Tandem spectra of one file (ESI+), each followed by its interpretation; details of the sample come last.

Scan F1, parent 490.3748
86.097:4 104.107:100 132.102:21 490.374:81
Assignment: Fragment formulas: 132.102 C6H14NO2+, 104.107 C5H14NO+. Likely LDGCC 16:0, CCCCCCCCCCCCCCCC(=O)OCC(O)COC(OCC[N+](C)(C)C)C(=O)[O-] or a close isomer (C26H51NO7, [M+H]+). Elutes at 5.4 min.
Structure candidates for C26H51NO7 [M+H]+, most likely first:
  LDGCC 16:0, CCCCCCCCCCCCCCCC(=O)OCC(O)COC(OCC[N+](C)(C)C)C(=O)[O-], p=0.84
  something else, p=0.16

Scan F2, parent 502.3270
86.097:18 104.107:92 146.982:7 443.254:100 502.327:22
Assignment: Precursor loses C3H9N to 443.254. Main product ions: 443.254 C21H41NaO6P+, 104.107 C5H14NO+, 86.097 C5H12N+. Likely formula C24H50NO6P ([M+Na]+, ion C24H50NNaO6P+). Class: Glycerophospholipids. Elutes at 5.5 min.

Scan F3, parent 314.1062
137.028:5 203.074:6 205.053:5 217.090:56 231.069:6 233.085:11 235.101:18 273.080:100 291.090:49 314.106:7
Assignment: Likely metal adduct ion. Elutes at 5.5 min.

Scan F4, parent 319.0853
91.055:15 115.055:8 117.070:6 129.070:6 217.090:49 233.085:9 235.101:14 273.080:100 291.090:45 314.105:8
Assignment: Precursor loses CO to 291.090, CH2O2 to 273.080. Ranked ion formulas (unconfirmed): C13H19O7S+, score 0.82; C15H16N2O4P+, score 0.10; C16H16ClN2O3+, score 0.08. If right, neutral C13H18O7S, [M+H]+. Assuming C13H19O7S+: main product ions: 291.090 C12H19O6S+, 273.080 C12H17O5S+, 235.101 C10H19O4S+, 233.085 C10H17O4S+, 217.090 C10H17O3S+, 91.055 C7H7+. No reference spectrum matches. Elutes at 5.5 min.

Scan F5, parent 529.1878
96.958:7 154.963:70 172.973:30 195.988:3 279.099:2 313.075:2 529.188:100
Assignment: Tentative composition C31H29O8+. A better scan would help confirm this. Elutes at 5.6 min.

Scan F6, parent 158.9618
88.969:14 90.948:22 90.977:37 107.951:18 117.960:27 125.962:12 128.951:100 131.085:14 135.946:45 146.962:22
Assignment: Likely inorganic or metal-containing ion. Elutes at 5.6 min.

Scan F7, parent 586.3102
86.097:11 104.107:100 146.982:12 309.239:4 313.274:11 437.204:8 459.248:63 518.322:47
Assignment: No formula scored well. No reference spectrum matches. Elutes at 5.8 min.

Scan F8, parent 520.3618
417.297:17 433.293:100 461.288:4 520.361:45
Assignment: Tentative composition C28H51NNaO6+. A better scan would help confirm this. Elutes at 5.9 min.

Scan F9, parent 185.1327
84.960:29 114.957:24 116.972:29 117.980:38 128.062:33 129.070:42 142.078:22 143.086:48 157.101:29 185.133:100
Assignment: Precursor loses C2H4 to 157.101, C3H6 to 143.086, C4H8 to 129.070. Tentative composition C14H17+. A better scan would help confirm this. Elutes at 5.9 min.

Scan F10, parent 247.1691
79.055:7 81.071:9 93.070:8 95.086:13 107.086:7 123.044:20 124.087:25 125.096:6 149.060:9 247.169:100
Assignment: Ion formula C16H23O2+; adduct and structure open. A better scan would help confirm this. Elutes at 5.9 min.

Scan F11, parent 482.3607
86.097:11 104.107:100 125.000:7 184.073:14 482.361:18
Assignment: Fragment formulas: 184.073 C5H15NO4P+, 104.107 C5H14NO+. Probably LPC O-16:0, C24H52NO6P, as [M+H]+. Elutes at 5.9 min.

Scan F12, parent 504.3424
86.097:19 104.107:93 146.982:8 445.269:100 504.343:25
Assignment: Precursor loses C3H9N to 445.269. Fragment formulas: 445.269 C21H43NaO6P+, 146.982 C2H5NaO4P+, 104.107 C5H14NO+, 86.097 C5H12N+. Tentatively the lipid LPC O-16:0 (C24H52NO6P, [M+Na]+). Elutes at 5.9 min.

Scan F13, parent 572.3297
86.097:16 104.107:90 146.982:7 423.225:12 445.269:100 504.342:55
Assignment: No formula scored well. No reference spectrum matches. Elutes at 6.0 min.

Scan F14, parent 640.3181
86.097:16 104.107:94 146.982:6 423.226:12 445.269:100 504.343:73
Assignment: No formula scored well. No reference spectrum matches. Elutes at 6.0 min.

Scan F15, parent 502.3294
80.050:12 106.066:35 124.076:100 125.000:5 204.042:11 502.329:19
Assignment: Fragments: 124.076 C7H10NO+, 106.066 C7H8N+, 80.050 C5H6N+. Likely CCCCCCCCCCCCCCCCOCC(O)COP(=O)(O)OCC[n+]1ccccc1 or a close isomer (C26H49NO6P, [M]+). Class: Glycerophospholipids. Elutes at 6.0 min.
Structure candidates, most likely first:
  CCCCCCCCCCCCCCCCOCC(O)COP(=O)(O)OCC[n+]1ccccc1 as [M]+, p=0.72
  CCCCCCCCCCCCCCCOCCOCCOP(=O)([O-])OCC[n+]1ccccc1 as [M+H]+, p=0.04
  something else, p=0.24

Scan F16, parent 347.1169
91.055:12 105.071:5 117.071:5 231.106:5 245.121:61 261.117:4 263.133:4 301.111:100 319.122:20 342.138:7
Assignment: Precursor loses CO to 319.122, CH2O2 to 301.111. Ranked ion formulas (unconfirmed): C15H23O7S+, score 0.62. If right, neutral C15H22O7S, [M+H]+. Assuming C15H23O7S+: fragment formulas: 319.122 C14H23O6S+, 301.111 C14H21O5S+, 245.121 C12H21O3S+, 91.055 C7H7+. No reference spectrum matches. Elutes at 6.4 min.

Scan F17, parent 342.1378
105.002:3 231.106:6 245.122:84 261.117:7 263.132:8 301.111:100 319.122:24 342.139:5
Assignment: Likely metal adduct ion. Elutes at 6.4 min.

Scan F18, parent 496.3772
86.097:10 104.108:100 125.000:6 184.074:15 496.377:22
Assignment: Fragments: 184.074 C5H15NO4P+, 125.000 C2H6O4P+, 104.108 C5H14NO+, 86.097 C5H12N+. Probably LPC O-17:0, C25H54NO6P, as [M+H]+. Elutes at 6.4 min.

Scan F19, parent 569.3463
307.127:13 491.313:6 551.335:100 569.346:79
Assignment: Tentative composition C32H50NaO7+. Elutes at 6.4 min.

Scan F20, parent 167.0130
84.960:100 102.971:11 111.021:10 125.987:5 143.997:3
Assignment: Likely inorganic or metal-containing ion. Elutes at 6.4 min.

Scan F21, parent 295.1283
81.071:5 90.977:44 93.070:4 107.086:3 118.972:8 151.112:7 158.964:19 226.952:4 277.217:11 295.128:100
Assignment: No formula scored well. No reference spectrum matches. Elutes at 6.5 min.

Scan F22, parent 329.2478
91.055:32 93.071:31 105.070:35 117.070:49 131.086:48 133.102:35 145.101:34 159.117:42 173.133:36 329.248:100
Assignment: Assigned ions: 173.133 C13H17+, 159.117 C12H15+, 131.086 C10H11+, 117.070 C9H9+. Probably FA 22:5;O, C22H34O3, as [M+H-H2O]+. Elutes at 6.5 min.

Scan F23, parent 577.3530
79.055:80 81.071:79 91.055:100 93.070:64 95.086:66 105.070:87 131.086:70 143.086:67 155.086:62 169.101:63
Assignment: Ranked ion formulas (unconfirmed): C36H49O6+, score 0.89. Assuming C36H49O6+: peaks explained: 105.070 C8H9+, 91.055 C7H7+. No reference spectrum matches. Elutes at 6.8 min.

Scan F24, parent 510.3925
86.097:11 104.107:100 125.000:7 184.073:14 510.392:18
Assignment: Probably LPC O-18:0, C26H56NO6P, as [M+H]+. Elutes at 6.9 min.

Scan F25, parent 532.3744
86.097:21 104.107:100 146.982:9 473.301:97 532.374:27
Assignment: Peaks explained: 473.301 C23H47NaO6P+, 146.982 C2H5NaO4P+, 104.107 C5H14NO+, 86.097 C5H12N+. Probably LPC O-18:0, C26H56NO6P, as [M+Na]+. Elutes at 6.9 min.

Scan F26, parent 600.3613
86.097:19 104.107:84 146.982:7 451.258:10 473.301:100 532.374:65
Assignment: No formula scored well. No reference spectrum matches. Elutes at 6.9 min.

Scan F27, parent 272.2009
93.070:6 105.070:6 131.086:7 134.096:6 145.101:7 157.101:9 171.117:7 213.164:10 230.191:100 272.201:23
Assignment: Precursor loses C2H2O to 230.191. Main product ions: 230.191 C16H24N+, 213.164 C16H21+, 157.101 C12H13+. Tentative composition C18H26NO+. Elutes at 6.9 min.

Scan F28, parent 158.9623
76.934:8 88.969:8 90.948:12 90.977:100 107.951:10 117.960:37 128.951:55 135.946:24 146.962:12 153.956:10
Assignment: Likely inorganic or metal-containing ion. Elutes at 6.9 min.

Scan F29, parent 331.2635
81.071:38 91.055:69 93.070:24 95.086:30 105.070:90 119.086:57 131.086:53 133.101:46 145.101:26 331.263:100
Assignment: Likely formula C22H34O2 ([M+H]+, ion C22H35O2+). Elutes at 7.1 min.

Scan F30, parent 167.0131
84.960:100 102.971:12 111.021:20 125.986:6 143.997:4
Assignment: Likely inorganic or metal-containing ion. Elutes at 7.5 min.

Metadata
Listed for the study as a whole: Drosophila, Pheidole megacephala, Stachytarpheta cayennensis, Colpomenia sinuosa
MS platform: Q Exactive
Run details: material: insect; extract: methanol-water (4:1); method: C18 reverse phase, positive mode, Q Exactive; latitude and longitude as deposited: 21.64 N, 158.07 W
Dataset: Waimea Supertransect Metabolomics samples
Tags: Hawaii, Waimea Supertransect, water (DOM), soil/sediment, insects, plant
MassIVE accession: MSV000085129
